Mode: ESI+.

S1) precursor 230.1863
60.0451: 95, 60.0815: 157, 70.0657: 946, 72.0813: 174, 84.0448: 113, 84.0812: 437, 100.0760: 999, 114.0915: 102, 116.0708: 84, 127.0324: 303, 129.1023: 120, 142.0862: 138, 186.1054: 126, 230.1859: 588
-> Best ion formula, uncertain: C11H24N3O2+. Confidence 0.88. Retention 0.4 min.
Peak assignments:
60.0451: C2H6NO+
60.0815: C3H10N+
70.0657: C4H8N+
72.0813: C4H10N+
84.0448: C4H6NO+
84.0812: C5H10N+
100.0760: C5H10NO+
114.0915: C6H12NO+
116.0708: C5H10NO2+
129.1023: C6H13N2O+
142.0862: C7H12NO2+
230.1859: precursor
Candidates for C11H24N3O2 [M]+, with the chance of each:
CC(=O)NCCCCNC(=O)C[N+](C)(C)C (in silico) (0.14)
none of these (0.86)

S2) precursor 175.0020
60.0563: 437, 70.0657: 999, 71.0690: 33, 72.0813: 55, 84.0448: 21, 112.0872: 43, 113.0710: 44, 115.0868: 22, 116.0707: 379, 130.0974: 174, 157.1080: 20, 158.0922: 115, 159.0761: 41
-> No confident match or formula. Retention 0.4 min.

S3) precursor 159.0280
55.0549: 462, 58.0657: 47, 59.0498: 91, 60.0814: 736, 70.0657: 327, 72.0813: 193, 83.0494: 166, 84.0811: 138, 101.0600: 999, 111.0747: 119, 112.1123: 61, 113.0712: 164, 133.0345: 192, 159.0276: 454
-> By mass alone: 83.0494 C5H7O+, 59.0498 C3H7O+, 55.0549 C4H7+. Retention 0.4 min.

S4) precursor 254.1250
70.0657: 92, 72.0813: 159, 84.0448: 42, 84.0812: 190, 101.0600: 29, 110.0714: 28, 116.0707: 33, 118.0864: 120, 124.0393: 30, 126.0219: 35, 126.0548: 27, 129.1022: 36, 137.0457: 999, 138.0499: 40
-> [M+NH4]+ of C10H12N4O3; best candidate, uncertain: Didanosine, O=c1nc[nH]c2c1ncn2C1CCC(CO)O1. Confidence 0.65. Retention 0.4 min.
Peak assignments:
70.0657: C4H8N+
72.0813: C4H10N+
84.0448: C4H6NO+
84.0812: C5H10N+
118.0864: C5H12NO2+
137.0457: C5H5N4O+
Candidates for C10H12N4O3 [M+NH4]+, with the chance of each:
Didanosine, O=c1nc[nH]c2c1ncn2C1CCC(CO)O1 (0.65)
none of these (0.35)

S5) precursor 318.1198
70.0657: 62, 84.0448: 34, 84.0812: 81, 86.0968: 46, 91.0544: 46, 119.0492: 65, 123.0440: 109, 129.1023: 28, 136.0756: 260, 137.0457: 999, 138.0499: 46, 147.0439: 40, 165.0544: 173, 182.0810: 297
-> By mass alone: 84.0812 C5H10N+, 70.0657 C4H8N+. Formula candidates: C14H24NO3S2+ 0.18. Retention 0.4 min.

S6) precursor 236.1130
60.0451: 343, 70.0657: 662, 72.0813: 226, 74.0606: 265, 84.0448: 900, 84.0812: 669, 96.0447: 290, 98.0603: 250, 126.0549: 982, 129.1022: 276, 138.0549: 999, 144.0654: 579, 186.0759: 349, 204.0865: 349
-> Tentatively Methyl 2-acetamido-2-deoxy-glucopyranoside, COC1OC(CO)C(O)C(O)C1NC(C)=O or a related isomer (C9H17NO6, [M+H]+). Confidence 0.69. Retention 0.4 min.
Peak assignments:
60.0451: C2H6NO+
70.0657: C4H8N+
72.0813: C4H10N+
74.0606: C3H8NO+
84.0448: C4H6NO+
84.0812: C5H10N+
96.0447: C5H6NO+
98.0603: C5H8NO+
126.0549: C6H8NO2+
138.0549: C7H8NO2+
144.0654: C6H10NO3+
186.0759: C8H12NO4+
204.0865: C8H14NO5+
Candidates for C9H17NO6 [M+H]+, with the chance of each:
Methyl 2-acetamido-2-deoxy-glucopyranoside, COC1OC(CO)C(O)C(O)C1NC(C)=O (0.21)
COC1C(O)C(CO)OC(O)C1NC(C)=O (0.03)
none of these (0.76)

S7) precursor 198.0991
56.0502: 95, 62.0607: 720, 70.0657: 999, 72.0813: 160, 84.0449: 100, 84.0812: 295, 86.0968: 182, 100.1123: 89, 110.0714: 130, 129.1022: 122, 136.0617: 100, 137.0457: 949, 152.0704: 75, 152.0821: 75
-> By mass alone: 152.0821 C7H10N3O+, 110.0714 C5H8N3+, 86.0968 C5H12N+, 72.0813 C4H10N+, 70.0657 C4H8N+, 62.0607 C2H8NO+, 56.0502 C3H6N+. Retention 0.4 min.

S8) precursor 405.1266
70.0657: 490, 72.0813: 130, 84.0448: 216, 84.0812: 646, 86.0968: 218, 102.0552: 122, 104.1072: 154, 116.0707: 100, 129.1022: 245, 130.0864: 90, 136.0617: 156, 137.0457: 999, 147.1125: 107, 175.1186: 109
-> By mass alone: 147.1125 C6H15N2O2+, 116.0707 C5H10NO2+, 104.1072 C5H14NO+, 102.0552 C4H8NO2+, 86.0968 C5H12N+, 84.0812 C5H10N+, 84.0448 C4H6NO+, 72.0813 C4H10N+, 70.0657 C4H8N+. Formula candidates: C15H17N8O6+ 0.20. Retention 0.4 min.

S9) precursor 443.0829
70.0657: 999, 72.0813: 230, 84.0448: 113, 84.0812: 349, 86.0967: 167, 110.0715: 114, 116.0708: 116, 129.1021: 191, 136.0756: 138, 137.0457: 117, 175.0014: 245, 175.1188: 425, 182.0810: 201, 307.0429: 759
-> By mass alone: 116.0708 C5H10NO2+, 110.0715 C5H8N3+, 86.0967 C5H12N+, 84.0812 C5H10N+, 84.0448 C4H6NO+, 72.0813 C4H10N+, 70.0657 C4H8N+. Retention 0.4 min.

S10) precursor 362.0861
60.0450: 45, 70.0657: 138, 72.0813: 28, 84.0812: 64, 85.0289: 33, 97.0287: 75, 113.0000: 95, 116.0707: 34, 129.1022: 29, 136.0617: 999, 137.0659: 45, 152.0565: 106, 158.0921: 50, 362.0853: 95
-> Ion C11H17N5O7P+, likely [M+H]+ of C11H16N5O7P; structure open. Confidence 0.95. Retention 0.4 min.
Peak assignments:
60.0450: C2H6NO+
70.0657: C4H8N+
84.0812: C5H10N+
97.0287: C5H5O2+
113.0000: CH6O4P+
158.0921: C6H12N3O2+
362.0853: precursor
Candidates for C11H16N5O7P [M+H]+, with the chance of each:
COP(=O)(O)OCC1OC(n2cnc3c(N)ncnc32)C(O)C1O (0.30)
2'-O-methyladenosine 5'-monophosphate, COC1C(O)C(COP(=O)(O)O)OC1n1cnc2c(N)ncnc21 (0.06)
none of these (0.64)

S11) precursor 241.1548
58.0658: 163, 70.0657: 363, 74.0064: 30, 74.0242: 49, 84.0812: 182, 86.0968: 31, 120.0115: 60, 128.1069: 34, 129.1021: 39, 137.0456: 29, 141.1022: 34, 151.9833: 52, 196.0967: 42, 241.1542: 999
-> Best ion formula, uncertain: C12H21N2O3+. Confidence 0.57. Retention 0.4 min.
Peak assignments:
58.0658: C3H8N+
70.0657: C4H8N+
74.0242: C2H4NO2+
84.0812: C5H10N+
86.0968: C5H12N+
128.1069: C7H14NO+
129.1021: C6H13N2O+
141.1022: C7H13N2O+
196.0967: C10H14NO3+
241.1542: precursor

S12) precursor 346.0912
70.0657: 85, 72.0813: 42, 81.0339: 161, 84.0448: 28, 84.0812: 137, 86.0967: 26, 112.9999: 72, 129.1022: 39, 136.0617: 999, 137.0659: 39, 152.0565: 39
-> Tentatively COP(=O)(O)OCC1OC(n2cnc3c(N)ncnc32)CC1O or a related isomer (C11H16N5O6P, [M+H]+). Confidence 0.51. Retention 0.4 min.
Peak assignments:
70.0657: C4H8N+
72.0813: C4H10N+
81.0339: C5H5O+
84.0812: C5H10N+
112.9999: CH6O4P+
Candidates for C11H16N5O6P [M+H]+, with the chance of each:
COP(=O)(O)OCC1OC(n2cnc3c(N)ncnc32)CC1O (0.14)
COC1CC(n2cnc3c(N)ncnc32)OC1COP(=O)(O)O (0.13)
none of these (0.73)

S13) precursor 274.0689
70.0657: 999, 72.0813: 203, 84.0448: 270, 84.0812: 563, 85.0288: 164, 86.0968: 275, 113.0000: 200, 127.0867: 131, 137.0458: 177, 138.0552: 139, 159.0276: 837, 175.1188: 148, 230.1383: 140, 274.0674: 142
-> Best ion formula, uncertain: C9H17KNO6+. This ion alone may not settle the call. Confidence 0.59. Retention 0.5 min.
Peak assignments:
70.0657: C4H8N+
72.0813: C4H10N+
84.0448: C4H6NO+
84.0812: C5H10N+
85.0288: C4H5O2+
86.0968: C5H12N+
113.0000: C3H6KO2+
137.0458: C4H9O5+
138.0552: C7H8NO2+
274.0674: precursor

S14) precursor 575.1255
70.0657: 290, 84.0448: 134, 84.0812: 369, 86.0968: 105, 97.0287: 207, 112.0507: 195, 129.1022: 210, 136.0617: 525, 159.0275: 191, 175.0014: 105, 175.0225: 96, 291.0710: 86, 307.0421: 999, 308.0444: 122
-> By mass alone: 112.0507 C4H6N3O+, 97.0287 C5H5O2+, 86.0968 C5H12N+, 84.0812 C5H10N+, 84.0448 C4H6NO+, 70.0657 C4H8N+. Formula candidates: C16H29N6O13P2+ 0.32. Retention 0.5 min.

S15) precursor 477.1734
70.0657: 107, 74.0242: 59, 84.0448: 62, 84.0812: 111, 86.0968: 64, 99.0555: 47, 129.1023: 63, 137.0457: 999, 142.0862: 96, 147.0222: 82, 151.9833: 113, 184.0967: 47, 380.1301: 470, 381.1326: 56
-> By mass alone: 86.0968 C5H12N+, 84.0812 C5H10N+, 84.0448 C4H6NO+, 74.0242 C2H4NO2+, 70.0657 C4H8N+. Formula candidates: C20H33N2O7S2+ 0.14. Retention 0.5 min.

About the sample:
Sample origin: Mus musculus
Acquired on: Q Exactive Plus
Study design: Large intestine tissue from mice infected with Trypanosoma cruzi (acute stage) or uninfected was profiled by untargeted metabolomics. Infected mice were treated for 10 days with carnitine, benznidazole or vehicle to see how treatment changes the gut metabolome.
Material: large intestine tissue
Treatment: vehicle
Intestine segment position: A
Time: 10 days of treatment
Health: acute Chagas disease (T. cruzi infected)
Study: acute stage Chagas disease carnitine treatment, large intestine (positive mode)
